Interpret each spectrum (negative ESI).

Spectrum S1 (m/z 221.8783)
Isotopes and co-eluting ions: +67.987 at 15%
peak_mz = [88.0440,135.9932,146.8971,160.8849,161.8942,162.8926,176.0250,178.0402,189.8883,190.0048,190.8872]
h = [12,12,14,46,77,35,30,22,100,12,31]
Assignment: Likely inorganic or metal-containing ion. Retention time: 15.8 min. Energy setting: 21.5.

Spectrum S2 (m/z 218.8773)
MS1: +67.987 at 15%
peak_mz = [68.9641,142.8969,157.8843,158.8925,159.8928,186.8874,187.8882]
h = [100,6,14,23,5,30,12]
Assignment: Likely inorganic or metal-containing ion. This scan alone may not settle the call. Retention time: 15.8 min. Energy setting: 21.5.

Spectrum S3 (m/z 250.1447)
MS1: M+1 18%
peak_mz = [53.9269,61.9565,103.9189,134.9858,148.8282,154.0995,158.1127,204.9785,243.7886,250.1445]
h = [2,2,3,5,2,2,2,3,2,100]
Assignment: Likely inorganic or metal-containing ion. This scan alone may not settle the call. Retention time: 15.8 min. Energy setting: 21.5.

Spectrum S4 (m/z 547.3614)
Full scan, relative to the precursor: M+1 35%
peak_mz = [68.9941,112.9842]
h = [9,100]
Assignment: Best ion formula, uncertain: C30H50F3O5-. Another ion of the same compound would help confirm this. Retention time: 15.8 min. Energy setting: 21.5.

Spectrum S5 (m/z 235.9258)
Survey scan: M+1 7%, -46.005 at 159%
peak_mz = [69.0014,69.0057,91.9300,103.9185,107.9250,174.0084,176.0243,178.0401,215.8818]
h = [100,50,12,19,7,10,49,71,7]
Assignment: Likely inorganic or metal-containing ion. This scan alone may not settle the call. Retention time: 15.7 min. Energy setting: 21.5.

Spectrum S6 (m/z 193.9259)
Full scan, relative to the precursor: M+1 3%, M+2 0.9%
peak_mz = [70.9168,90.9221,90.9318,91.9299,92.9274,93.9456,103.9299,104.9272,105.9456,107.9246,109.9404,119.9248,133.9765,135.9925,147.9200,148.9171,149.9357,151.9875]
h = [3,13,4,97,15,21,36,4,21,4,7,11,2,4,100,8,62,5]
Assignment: Likely inorganic or metal-containing ion. Retention time: 15.8 min. Energy setting: 21.5.

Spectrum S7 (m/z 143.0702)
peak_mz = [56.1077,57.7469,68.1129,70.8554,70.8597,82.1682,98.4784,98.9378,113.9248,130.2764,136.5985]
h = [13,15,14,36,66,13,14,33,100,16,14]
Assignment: Likely inorganic or metal-containing ion. The spectrum may be mixed. Retention time: 15.9 min. Energy setting: 21.5.

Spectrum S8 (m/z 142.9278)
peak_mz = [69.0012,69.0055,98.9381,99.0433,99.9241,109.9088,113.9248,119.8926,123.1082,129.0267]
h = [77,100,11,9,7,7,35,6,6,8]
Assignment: Likely inorganic or metal-containing ion. This scan alone may not settle the call. The spectrum may be mixed. Retention time: 15.9 min. Energy setting: 21.5.

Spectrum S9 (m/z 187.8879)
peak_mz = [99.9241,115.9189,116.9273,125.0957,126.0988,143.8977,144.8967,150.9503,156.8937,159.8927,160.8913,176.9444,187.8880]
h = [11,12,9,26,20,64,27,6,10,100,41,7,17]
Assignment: Likely inorganic or metal-containing ion. Retention time: 15.9 min. Energy setting: 21.5.

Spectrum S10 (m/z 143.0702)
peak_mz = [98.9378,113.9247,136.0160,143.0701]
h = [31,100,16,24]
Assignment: Likely inorganic or metal-containing ion. This scan alone may not settle the call. The spectrum may be mixed. Retention time: 15.7 min. Energy setting: 21.5.

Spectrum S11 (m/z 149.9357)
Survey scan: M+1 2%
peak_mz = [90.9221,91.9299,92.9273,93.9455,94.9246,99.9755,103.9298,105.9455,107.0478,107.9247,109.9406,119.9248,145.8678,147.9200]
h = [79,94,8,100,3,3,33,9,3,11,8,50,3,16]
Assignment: Likely inorganic or metal-containing ion. Retention time: 15.8 min. Energy setting: 21.5.

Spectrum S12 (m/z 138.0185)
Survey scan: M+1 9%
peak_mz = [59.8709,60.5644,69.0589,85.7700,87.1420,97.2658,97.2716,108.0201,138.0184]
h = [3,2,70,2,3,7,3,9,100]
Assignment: Likely inorganic or metal-containing ion. This scan alone may not settle the call. Retention time: 15.9 min. Energy setting: 21.5.

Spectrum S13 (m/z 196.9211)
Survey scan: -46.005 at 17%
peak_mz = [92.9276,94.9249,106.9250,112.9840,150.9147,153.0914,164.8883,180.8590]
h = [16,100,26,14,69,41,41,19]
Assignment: Likely inorganic or metal-containing ion. Retention time: 15.8 min. Energy setting: 21.5.

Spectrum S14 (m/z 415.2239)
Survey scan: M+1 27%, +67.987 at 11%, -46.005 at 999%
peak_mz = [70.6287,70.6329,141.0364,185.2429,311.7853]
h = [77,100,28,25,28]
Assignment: Best ion formula, uncertain: C23H31N2O5-. Another ion of the same compound would help confirm this. Much of the strong signal is not assigned to this ion. Retention time: 15.9 min. Energy setting: 21.5.

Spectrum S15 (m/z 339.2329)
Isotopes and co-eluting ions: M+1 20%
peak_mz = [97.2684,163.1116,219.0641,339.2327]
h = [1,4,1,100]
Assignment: Composition C23H31O2-; not identified further. This scan alone may not settle the call. Retention time: 15.8 min. Energy setting: 21.5.

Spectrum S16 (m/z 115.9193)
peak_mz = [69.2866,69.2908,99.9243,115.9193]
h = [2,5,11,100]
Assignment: Likely inorganic or metal-containing ion. This scan alone may not settle the call. Retention time: 15.9 min. Energy setting: 21.5.

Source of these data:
Organism or sample type: Solanum lycopersicum
Acquired on: Thermo Q Exactive Plus Orbitrap
Extract: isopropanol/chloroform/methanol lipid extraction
Treatment: hypoxia (48 h waterlogging)
Strain: Moneymaker
Material: roots
Method: C30 reversed phase, negative mode
Sample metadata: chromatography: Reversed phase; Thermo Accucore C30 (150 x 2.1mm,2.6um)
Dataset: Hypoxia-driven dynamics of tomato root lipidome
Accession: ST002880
